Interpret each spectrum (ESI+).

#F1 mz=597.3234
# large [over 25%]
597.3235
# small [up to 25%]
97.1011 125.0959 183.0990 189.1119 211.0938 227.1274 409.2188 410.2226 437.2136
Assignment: Best ion formula, uncertain: C29H50NaO11+. It comes off at 340 s.
Peaks: 97.1011 = C7H13+; 125.0959 = C8H13O+; 183.0990 = C8H16NaO3+; 189.1119 = C9H17O4+; 211.0938 = C9H16NaO4+; 227.1274 = C12H19O4+; 409.2188 = C20H34NaO7+; 437.2136 = C21H34NaO8+; 597.3235 = precursor

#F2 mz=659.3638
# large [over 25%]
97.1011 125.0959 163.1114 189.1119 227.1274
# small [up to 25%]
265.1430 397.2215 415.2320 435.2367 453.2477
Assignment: Tentative formulas, best first: C33H55O13+ (100% of fragment height). The first would be C33H54O13 as [M+H]+. Assuming C33H55O13+: main product ions: 453.2477 C24H37O8+, 435.2367 C24H35O7+, 415.2320 C21H35O8+, 397.2215 C21H33O7+, 265.1430 C15H21O4+, 227.1274 C12H19O4+, 189.1119 C9H17O4+, 163.1114 C11H15O+, 125.0959 C8H13O+, 97.1011 C7H13+. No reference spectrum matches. It comes off at 338 s.

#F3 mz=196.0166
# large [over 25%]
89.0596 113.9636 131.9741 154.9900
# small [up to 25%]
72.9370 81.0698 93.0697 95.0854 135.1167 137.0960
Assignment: Likely iron adduct ion: FeC6H10N3O+. It comes off at 338 s.

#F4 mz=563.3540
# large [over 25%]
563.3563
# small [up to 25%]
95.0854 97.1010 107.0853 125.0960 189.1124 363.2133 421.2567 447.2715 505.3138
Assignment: Best ion formula, uncertain: C30H52NaO8+. It comes off at 346 s.
Peaks: 95.0854 = C7H11+; 97.1010 = C7H13+; 107.0853 = C8H11+; 125.0960 = C8H13O+; 189.1124 = C9H17O4+; 363.2133 = C19H32NaO5+; 447.2715 = C24H40NaO6+; 563.3563 = precursor

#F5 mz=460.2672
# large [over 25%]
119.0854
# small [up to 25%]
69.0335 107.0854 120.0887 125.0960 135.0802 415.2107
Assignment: Best ion formula, uncertain: C25H35N5NaO2+. A better scan would help confirm this. It comes off at 346 s.
Peaks: 69.0335 = C4H5O+; 107.0854 = C8H11+; 119.0854 = C9H11+; 125.0960 = C8H13O+; 135.0802 = C9H11O+; 415.2107 = C23H28N4NaO2+

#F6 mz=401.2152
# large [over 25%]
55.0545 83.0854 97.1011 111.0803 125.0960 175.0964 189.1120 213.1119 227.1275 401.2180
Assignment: Best ion formula, uncertain: C20H33O8+. It comes off at 335 s.
Peaks: 55.0545 = C4H7+; 83.0854 = C6H11+; 97.1011 = C7H13+; 111.0803 = C7H11O+; 125.0960 = C8H13O+; 175.0964 = C8H15O4+; 189.1120 = C9H17O4+; 213.1119 = C11H17O4+; 227.1275 = C12H19O4+; 401.2180 = precursor

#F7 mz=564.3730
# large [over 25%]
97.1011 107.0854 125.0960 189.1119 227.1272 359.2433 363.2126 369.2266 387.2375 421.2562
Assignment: Best ion formula, uncertain: C28H54NO10+. It comes off at 335 s.
Peaks: 97.1011 = C7H13+; 107.0854 = C8H11+; 125.0960 = C8H13O+; 189.1119 = C9H17O4+; 227.1272 = C12H19O4+; 359.2433 = C19H35O6+; 387.2375 = C20H35O7+

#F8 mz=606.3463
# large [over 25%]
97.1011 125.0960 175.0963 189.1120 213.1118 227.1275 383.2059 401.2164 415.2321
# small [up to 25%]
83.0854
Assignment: Best ion formula, uncertain: C29H52NO12+. It comes off at 334 s.
Peaks: 83.0854 = C6H11+; 97.1011 = C7H13+; 125.0960 = C8H13O+; 175.0963 = C8H15O4+; 189.1120 = C9H17O4+; 213.1118 = C11H17O4+; 227.1275 = C12H19O4+; 383.2059 = C20H31O7+; 401.2164 = C20H33O8+; 415.2321 = C21H35O8+

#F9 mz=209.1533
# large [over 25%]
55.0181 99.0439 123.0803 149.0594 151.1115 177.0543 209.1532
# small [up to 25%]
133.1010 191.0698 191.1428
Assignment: Ion formula C13H21O2+; adduct and structure open. It comes off at 347 s.
Peaks: 55.0181 = C3H3O+; 99.0439 = C5H7O2+; 123.0803 = C8H11O+; 133.1010 = C10H13+; 151.1115 = C10H15O+; 191.1428 = C13H19O+; 209.1532 = precursor

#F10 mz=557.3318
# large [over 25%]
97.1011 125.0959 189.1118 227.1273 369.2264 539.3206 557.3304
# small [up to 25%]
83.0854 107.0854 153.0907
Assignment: Best ion formula, uncertain: C29H49O10+. A better scan would help confirm this. It comes off at 342 s.
Peaks: 83.0854 = C6H11+; 97.1011 = C7H13+; 107.0854 = C8H11+; 125.0959 = C8H13O+; 153.0907 = C9H13O2+; 189.1118 = C9H17O4+; 227.1273 = C12H19O4+; 369.2264 = C20H33O6+; 539.3206 = C29H47O9+; 557.3304 = precursor

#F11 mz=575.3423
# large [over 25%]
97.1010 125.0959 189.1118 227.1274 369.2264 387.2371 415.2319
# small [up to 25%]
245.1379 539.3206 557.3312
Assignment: Best ion formula, uncertain: C29H51O11+. It comes off at 340 s.
Peaks: 97.1010 = C7H13+; 125.0959 = C8H13O+; 189.1118 = C9H17O4+; 227.1274 = C12H19O4+; 245.1379 = C12H21O5+; 369.2264 = C20H33O6+; 387.2371 = C20H35O7+; 415.2319 = C21H35O8+; 539.3206 = C29H47O9+; 557.3312 = C29H49O10+

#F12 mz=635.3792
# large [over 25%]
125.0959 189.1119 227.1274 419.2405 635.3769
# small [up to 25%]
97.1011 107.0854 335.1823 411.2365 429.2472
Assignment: By mass alone: 125.0959 C8H13O+, 107.0854 C8H11+, 97.1011 C7H13+. Formula: undetermined. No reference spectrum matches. It comes off at 343 s.

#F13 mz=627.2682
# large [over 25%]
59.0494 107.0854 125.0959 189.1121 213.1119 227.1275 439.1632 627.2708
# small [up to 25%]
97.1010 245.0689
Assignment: By mass alone: 125.0959 C8H13O+, 107.0854 C8H11+, 97.1010 C7H13+, 59.0494 C3H7O+. Formula: undetermined. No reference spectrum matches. It comes off at 338 s.

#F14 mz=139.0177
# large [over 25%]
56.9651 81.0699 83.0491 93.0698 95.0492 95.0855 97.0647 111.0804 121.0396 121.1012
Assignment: Formula: undetermined. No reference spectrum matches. It comes off at 339 s.

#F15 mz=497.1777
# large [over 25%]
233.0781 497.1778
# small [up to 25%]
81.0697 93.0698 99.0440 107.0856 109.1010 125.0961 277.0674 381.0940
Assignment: Best ion formula, uncertain: C25H30NaO9+. A better scan would help confirm this. It comes off at 338 s.
Peaks: 81.0697 = C6H9+; 93.0698 = C7H9+; 99.0440 = C5H7O2+; 107.0856 = C8H11+; 109.1010 = C8H13+; 125.0961 = C8H13O+; 233.0781 = C11H14NaO4+; 277.0674 = C12H14NaO6+; 381.0940 = C19H18NaO7+; 497.1778 = precursor

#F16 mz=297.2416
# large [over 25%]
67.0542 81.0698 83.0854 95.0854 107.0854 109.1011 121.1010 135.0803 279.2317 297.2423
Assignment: Tentatively the lipid FA 18:2;O (C18H32O3, [M+H]+). It comes off at 345 s.
Peaks: 67.0542 = C5H7+; 81.0698 = C6H9+; 83.0854 = C6H11+; 95.0854 = C7H11+; 107.0854 = C8H11+; 109.1011 = C8H13+; 121.1010 = C9H13+; 135.0803 = C9H11O+; 279.2317 = C18H31O2+; 297.2423 = precursor

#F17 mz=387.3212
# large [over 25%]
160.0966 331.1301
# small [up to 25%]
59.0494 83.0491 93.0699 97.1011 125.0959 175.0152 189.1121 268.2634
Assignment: Best ion formula, uncertain: C21H43N2O4+. A better scan would help confirm this. It comes off at 338 s.
Peaks: 59.0494 = C3H7O+; 83.0491 = C5H7O+; 93.0699 = C7H9+; 97.1011 = C7H13+; 125.0959 = C8H13O+; 160.0966 = C7H14NO3+; 189.1121 = C9H17O4+; 268.2634 = C17H34NO+

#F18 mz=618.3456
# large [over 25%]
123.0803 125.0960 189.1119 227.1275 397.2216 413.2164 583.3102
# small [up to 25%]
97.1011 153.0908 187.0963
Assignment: By mass alone: 125.0960 C8H13O+, 123.0803 C8H11O+, 97.1011 C7H13+. Tentative formulas, best first: C30H52NO12+ (94% of fragment height). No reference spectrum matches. It comes off at 339 s.

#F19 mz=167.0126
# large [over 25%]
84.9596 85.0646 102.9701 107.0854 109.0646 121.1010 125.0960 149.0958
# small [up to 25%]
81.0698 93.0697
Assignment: Likely calcium adduct ion: CaC5H7N2O2+. A better scan would help confirm this. It comes off at 344 s.

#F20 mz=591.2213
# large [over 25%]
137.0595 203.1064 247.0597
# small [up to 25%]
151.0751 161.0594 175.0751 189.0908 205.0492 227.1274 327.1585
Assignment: Tentative formulas, best first: C33H35O10+ (97% of fragment height). The first would be C33H34O10 as [M+H]+. Assuming C33H35O10+: assigned ions: 327.1585 C20H23O4+, 247.0597 C13H11O5+, 227.1274 C12H19O4+, 205.0492 C11H9O4+, 203.1064 C13H15O2+, 189.0908 C12H13O2+, 175.0751 C11H11O2+, 161.0594 C10H9O2+, 151.0751 C9H11O2+, 137.0595 C8H9O2+. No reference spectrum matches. It comes off at 346 s.

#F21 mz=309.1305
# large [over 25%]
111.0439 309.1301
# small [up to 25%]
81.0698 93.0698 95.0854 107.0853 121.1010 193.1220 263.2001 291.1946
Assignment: Best ion formula, uncertain: C14H22NaO6+. A better scan would help confirm this. It comes off at 341 s.
Peaks: 81.0698 = C6H9+; 93.0698 = C7H9+; 95.0854 = C7H11+; 107.0853 = C8H11+; 111.0439 = C6H7O2+; 121.1010 = C9H13+; 193.1220 = C12H17O2+; 309.1301 = precursor

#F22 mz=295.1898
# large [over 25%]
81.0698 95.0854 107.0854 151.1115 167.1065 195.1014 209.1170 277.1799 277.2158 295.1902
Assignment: Ion formula C17H27O4+; adduct and structure open. It comes off at 341 s.
Peaks: 81.0698 = C6H9+; 95.0854 = C7H11+; 107.0854 = C8H11+; 151.1115 = C10H15O+; 167.1065 = C10H15O2+; 195.1014 = C11H15O3+; 209.1170 = C12H17O3+; 277.1799 = C17H25O3+; 295.1902 = precursor

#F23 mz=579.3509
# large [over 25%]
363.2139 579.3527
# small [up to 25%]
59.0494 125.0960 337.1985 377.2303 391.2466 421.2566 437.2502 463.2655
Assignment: By mass alone: 125.0960 C8H13O+, 59.0494 C3H7O+. Formula: undetermined. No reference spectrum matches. It comes off at 340 s.

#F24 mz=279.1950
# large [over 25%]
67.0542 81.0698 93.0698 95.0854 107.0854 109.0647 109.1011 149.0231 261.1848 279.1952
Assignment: Ion formula C17H27O3+; adduct and structure open. It comes off at 340 s.
Peaks: 67.0542 = C5H7+; 81.0698 = C6H9+; 93.0698 = C7H9+; 95.0854 = C7H11+; 107.0854 = C8H11+; 109.0647 = C7H9O+; 109.1011 = C8H13+; 261.1848 = C17H25O2+; 279.1952 = precursor

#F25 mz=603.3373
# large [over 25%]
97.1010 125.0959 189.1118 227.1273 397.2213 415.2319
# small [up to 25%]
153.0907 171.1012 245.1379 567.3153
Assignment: Best ion formula, uncertain: C30H51O12+. It comes off at 346 s.
Peaks: 97.1010 = C7H13+; 125.0959 = C8H13O+; 153.0907 = C9H13O2+; 171.1012 = C9H15O3+; 189.1118 = C9H17O4+; 227.1273 = C12H19O4+; 245.1379 = C12H21O5+; 397.2213 = C21H33O7+; 415.2319 = C21H35O8+; 567.3153 = C30H47O10+

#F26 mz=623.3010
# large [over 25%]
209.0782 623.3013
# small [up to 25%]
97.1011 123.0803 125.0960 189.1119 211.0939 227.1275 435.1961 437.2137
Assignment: Best ion formula, uncertain: C30H48NaO12+. It comes off at 339 s.
Peaks: 97.1011 = C7H13+; 123.0803 = C8H11O+; 125.0960 = C8H13O+; 189.1119 = C9H17O4+; 209.0782 = C9H14NaO4+; 211.0939 = C9H16NaO4+; 227.1275 = C12H19O4+; 437.2137 = C21H34NaO8+; 623.3013 = precursor

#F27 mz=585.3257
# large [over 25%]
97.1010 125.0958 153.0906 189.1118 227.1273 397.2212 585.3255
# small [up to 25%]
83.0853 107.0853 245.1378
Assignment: Best ion formula, uncertain: C30H49O11+. It comes off at 347 s.
Peaks: 83.0853 = C6H11+; 97.1010 = C7H13+; 107.0853 = C8H11+; 125.0958 = C8H13O+; 153.0906 = C9H13O2+; 189.1118 = C9H17O4+; 227.1273 = C12H19O4+; 245.1378 = C12H21O5+; 397.2212 = C21H33O7+; 585.3255 = precursor

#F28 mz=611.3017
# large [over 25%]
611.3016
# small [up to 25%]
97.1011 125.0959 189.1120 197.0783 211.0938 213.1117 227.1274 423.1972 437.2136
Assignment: Best ion formula, uncertain: C29H48NaO12+. It comes off at 336 s.
Peaks: 97.1011 = C7H13+; 125.0959 = C8H13O+; 189.1120 = C9H17O4+; 197.0783 = C8H14NaO4+; 211.0938 = C9H16NaO4+; 213.1117 = C11H17O4+; 227.1274 = C12H19O4+; 423.1972 = C20H32NaO8+; 437.2136 = C21H34NaO8+; 611.3016 = precursor

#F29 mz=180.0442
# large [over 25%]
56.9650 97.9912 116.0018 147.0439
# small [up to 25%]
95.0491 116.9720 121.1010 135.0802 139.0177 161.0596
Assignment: Formula: undetermined. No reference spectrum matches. It comes off at 335 s.

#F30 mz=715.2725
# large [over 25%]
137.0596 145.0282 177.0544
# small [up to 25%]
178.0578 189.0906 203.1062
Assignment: Best ion formula, uncertain: C40H43O12+. Likely class: Dibenzylbutane lignans. It comes off at 347 s.
Peaks: 137.0596 = C8H9O2+; 145.0282 = C9H5O2+; 177.0544 = C10H9O3+; 189.0906 = C12H13O2+; 203.1062 = C13H15O2+

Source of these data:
Source given for the study: built environment
Instrument: Q Exactive
Study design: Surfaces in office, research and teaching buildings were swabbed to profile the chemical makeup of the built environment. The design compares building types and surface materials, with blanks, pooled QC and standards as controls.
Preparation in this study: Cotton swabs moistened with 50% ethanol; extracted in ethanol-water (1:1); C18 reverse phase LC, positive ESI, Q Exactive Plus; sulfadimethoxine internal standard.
Surface location: building_door_handle
Extract: 50% ethanol
Material: metal surface swab
Method: C18 positive ESI Q Exactive Plus
Setting: office building
Study: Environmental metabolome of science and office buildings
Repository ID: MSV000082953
